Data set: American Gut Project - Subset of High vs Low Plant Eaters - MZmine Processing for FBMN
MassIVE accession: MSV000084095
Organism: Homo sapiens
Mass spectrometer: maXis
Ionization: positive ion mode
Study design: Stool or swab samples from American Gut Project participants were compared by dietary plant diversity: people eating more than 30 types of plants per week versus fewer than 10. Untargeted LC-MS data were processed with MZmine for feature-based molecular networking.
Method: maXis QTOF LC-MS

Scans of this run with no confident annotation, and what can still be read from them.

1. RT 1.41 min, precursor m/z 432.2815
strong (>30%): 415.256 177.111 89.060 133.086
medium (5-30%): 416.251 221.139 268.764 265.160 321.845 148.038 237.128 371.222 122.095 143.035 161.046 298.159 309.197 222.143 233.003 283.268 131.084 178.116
Tentative composition C18H42NO10+. The call may need more than this one scan.
Annotated peaks: 237.128 C17H17O+ (loss of CH25NO9) | 221.139 C10H21O5+ | 177.111 C8H17O4+ | 133.086 C6H13O3+ | 89.060 C4H9O2+
Possible structures for C18H38O10 [M+NH4]+ (probability): Nonaethylene glycol, OCCOCCOCCOCCOCCOCCOCCOCCOCCO, p=0.47 | other, p=0.53

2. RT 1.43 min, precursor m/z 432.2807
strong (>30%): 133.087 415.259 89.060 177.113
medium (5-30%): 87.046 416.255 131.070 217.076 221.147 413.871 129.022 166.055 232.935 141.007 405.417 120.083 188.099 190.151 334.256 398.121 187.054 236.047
Tentative composition C18H42NO10+.

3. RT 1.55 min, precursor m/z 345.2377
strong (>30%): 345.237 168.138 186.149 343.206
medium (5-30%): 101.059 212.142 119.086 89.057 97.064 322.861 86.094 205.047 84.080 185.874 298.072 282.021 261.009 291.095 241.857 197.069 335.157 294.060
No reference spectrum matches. No confident formula. Small ions: 168.138 C10H18NO+, 119.086 C9H11+.

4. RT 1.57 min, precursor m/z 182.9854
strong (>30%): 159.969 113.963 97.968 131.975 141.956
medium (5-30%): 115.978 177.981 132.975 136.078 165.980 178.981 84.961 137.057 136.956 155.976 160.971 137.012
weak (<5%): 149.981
Reads as inorganic or metal-containing ion.

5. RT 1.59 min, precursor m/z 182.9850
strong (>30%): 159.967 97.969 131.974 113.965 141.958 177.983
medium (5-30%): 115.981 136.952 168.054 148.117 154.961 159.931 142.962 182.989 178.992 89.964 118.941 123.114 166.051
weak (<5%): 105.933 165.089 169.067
Reads as inorganic or metal-containing ion.

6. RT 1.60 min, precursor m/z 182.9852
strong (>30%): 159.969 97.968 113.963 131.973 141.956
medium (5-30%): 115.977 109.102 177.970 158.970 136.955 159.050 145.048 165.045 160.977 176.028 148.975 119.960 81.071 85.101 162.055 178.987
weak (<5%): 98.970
Reads as inorganic or metal-containing ion.

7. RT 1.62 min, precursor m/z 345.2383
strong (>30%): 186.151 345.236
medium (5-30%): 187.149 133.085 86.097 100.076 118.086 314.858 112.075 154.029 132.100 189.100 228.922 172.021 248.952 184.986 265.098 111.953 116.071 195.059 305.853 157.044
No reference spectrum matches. No confident formula. Small ions: 118.086 C5H12NO2+, 116.071 C5H10NO2+, 100.076 C5H10NO+, 86.097 C5H12N+.

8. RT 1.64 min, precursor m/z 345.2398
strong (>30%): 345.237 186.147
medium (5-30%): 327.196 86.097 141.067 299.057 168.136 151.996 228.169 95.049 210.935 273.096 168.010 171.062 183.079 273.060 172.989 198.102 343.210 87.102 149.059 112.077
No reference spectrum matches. No confident formula. Small ions: 95.049 C6H7O+, 86.097 C5H12N+. Possible markers: 86.097 (leucine or isoleucine immonium).

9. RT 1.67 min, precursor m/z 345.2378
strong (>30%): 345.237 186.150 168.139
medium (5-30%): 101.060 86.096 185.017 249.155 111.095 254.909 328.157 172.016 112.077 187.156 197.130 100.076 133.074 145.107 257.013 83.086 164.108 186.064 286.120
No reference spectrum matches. No confident formula. Small ions: 168.139 C10H18NO+, 101.060 C5H9O2+, 100.076 C5H10NO+, 86.096 C5H12N+, 83.086 C6H11+. Possible markers: 86.096 (leucine or isoleucine immonium).

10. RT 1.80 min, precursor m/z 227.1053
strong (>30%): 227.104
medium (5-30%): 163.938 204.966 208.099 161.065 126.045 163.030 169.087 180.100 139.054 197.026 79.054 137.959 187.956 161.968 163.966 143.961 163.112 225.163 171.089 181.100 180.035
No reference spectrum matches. No confident formula. Mass differences fit CH2O2 to 181.100. Small ions: 163.112 C11H15O+, 79.054 C6H7+.

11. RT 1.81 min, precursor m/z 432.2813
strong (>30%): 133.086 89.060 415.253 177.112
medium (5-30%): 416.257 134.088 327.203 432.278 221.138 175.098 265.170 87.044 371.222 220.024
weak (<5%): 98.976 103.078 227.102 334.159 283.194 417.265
Likely Nonaethylene glycol, OCCOCCOCCOCCOCCOCCOCCOCCOCCO (C18H38O10, [M+NH4]+). Class: Organooxygen compounds.
Annotated peaks: 432.278 precursor | 415.253 C18H39O10+ (loss of NH3) | 327.203 C14H31O8+ from *OCCOCCOCCOCCOCCOCCOCCO | 221.138 C10H21O5+ from *CCOCCOCCOCCOCCO | 177.112 C8H17O4+ from *CCOCCOCCOCCO | 133.086 C6H13O3+ from *CCOCCOCCO | 89.060 C4H9O2+ from *CCOCCO | 87.044 C4H7O2+
Possible structures for C18H38O10 [M+NH4]+ (probability): Nonaethylene glycol, OCCOCCOCCOCCOCCOCCOCCOCCOCCO, p=0.84 | other, p=0.16

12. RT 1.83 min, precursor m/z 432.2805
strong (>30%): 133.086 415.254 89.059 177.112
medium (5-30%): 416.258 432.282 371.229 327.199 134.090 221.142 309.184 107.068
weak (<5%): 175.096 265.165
Likely Nonaethylene glycol, OCCOCCOCCOCCOCCOCCOCCOCCOCCO (C18H38O10, [M+NH4]+). Class: Organooxygen compounds.
Annotated peaks: 432.282 precursor | 415.254 C18H39O10+ (loss of NH3) | 371.229 C16H35O9+ from *OCCOCCOCCOCCOCCOCCOCCOCCO | 177.112 C8H17O4+ from *CCOCCOCCOCCO | 175.096 C8H15O4+ | 133.086 C6H13O3+ from *CCOCCOCCO | 89.059 C4H9O2+ from *CCOCCO
Possible structures for C18H38O10 [M+NH4]+ (probability): Nonaethylene glycol, OCCOCCOCCOCCOCCOCCOCCOCCOCCO, p=0.83 | other, p=0.17

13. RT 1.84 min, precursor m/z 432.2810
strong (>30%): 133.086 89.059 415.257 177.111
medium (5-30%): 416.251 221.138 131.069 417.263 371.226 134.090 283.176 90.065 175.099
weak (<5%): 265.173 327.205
Likely Nonaethylene glycol, OCCOCCOCCOCCOCCOCCOCCOCCOCCO (C18H38O10, [M+NH4]+). Class: Organooxygen compounds.
Annotated peaks: 416.251 C17H38NO10+ (loss of CH4) | 371.226 C16H35O9+ from *OCCOCCOCCOCCOCCOCCOCCOCCO | 283.176 C12H27O7+ from *OCCOCCOCCOCCOCCOCCO | 221.138 C10H21O5+ from *CCOCCOCCOCCOCCO | 177.111 C8H17O4+ from *CCOCCOCCOCCO | 133.086 C6H13O3+ from *CCOCCOCCO | 131.069 C6H11O3+ | 89.059 C4H9O2+ from *CCOCCO
Possible structures for C18H38O10 [M+NH4]+ (probability): Nonaethylene glycol, OCCOCCOCCOCCOCCOCCOCCOCCOCCO, p=0.85 | other, p=0.15

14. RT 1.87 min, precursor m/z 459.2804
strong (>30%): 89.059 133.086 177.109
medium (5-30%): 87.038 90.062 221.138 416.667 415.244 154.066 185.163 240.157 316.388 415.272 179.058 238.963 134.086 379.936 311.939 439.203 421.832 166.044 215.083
Likely decaethylene glycol, OCCOCCOCCOCCOCCOCCOCCOCCOCCOCCO (C20H42O11, [M+H]+). Some main peaks are unassigned, so the spectrum may be mixed.

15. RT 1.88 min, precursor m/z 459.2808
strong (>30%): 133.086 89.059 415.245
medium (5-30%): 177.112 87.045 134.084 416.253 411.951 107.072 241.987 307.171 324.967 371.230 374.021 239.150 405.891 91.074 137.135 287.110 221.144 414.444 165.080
Likely decaethylene glycol, OCCOCCOCCOCCOCCOCCOCCOCCOCCOCCO (C20H42O11, [M+H]+).
Annotated peaks: 239.150 C10H23O6+ from *OCCOCCOCCOCCOCCO | 177.112 C8H17O4+ from *CCOCCOCCOCCO | 133.086 C6H13O3+ from *CCOCCOCCO | 89.059 C4H9O2+ from *CCOCCO
Possible structures for C20H42O11 [M+H]+ (probability): decaethylene glycol, OCCOCCOCCOCCOCCOCCOCCOCCOCCOCCO, p=0.79 | other, p=0.21

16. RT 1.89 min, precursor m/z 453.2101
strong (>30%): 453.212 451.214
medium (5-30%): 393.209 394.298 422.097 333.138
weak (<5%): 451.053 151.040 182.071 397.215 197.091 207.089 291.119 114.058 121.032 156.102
Tentative composition C18H38KO10+. This ion alone may not settle the call.

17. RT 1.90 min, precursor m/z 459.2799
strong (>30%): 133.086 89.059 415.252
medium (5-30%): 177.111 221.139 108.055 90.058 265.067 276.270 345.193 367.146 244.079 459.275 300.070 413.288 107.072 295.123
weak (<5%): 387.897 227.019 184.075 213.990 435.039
Likely decaethylene glycol, OCCOCCOCCOCCOCCOCCOCCOCCOCCOCCO (C20H42O11, [M+H]+).
Annotated peaks: 459.275 precursor | 415.252 C18H39O10+ (loss of C2H4O) | 221.139 C10H21O5+ from *CCOCCOCCOCCOCCO | 177.111 C8H17O4+ from *CCOCCOCCOCCO | 133.086 C6H13O3+ from *CCOCCOCCO | 89.059 C4H9O2+ from *CCOCCO
Possible structures for C20H42O11 [M+H]+ (probability): decaethylene glycol, OCCOCCOCCOCCOCCOCCOCCOCCOCCOCCO, p=0.79 | other, p=0.21

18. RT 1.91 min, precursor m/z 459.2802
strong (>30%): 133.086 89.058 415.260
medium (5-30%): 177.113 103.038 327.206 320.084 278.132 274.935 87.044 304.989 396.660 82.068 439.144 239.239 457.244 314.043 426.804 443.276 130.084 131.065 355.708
Likely decaethylene glycol, OCCOCCOCCOCCOCCOCCOCCOCCOCCOCCO (C20H42O11, [M+H]+).

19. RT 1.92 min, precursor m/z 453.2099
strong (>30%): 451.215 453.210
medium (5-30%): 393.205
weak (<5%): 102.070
The ion is C18H38KO10+. This ion alone may not settle the call.

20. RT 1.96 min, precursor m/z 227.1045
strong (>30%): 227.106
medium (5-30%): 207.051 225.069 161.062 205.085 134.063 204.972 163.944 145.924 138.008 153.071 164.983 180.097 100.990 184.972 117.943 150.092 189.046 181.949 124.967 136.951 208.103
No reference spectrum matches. No confident formula. Small ions: 150.092 C9H12NO+.

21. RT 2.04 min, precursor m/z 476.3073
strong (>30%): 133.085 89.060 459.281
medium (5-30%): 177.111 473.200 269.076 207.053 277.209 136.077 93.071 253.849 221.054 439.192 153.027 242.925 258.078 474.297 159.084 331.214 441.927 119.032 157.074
Likely decaethylene glycol, OCCOCCOCCOCCOCCOCCOCCOCCOCCOCCO (C20H42O11, [M+NH4]+).
Annotated peaks: 459.281 C20H43O11+ (loss of NH3) | 133.085 C6H13O3+ from *CCOCCOCCO | 89.060 C4H9O2+ from *CCOCCO
Possible structures for C20H42O11 [M+NH4]+ (probability): decaethylene glycol, OCCOCCOCCOCCOCCOCCOCCOCCOCCOCCO, p=0.85 | other, p=0.15

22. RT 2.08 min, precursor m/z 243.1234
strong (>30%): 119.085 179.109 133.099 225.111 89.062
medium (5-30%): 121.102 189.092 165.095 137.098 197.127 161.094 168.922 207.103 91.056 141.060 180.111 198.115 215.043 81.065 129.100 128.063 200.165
Tentative composition C12H19O5+. Some main peaks are unassigned, so the spectrum may be mixed.
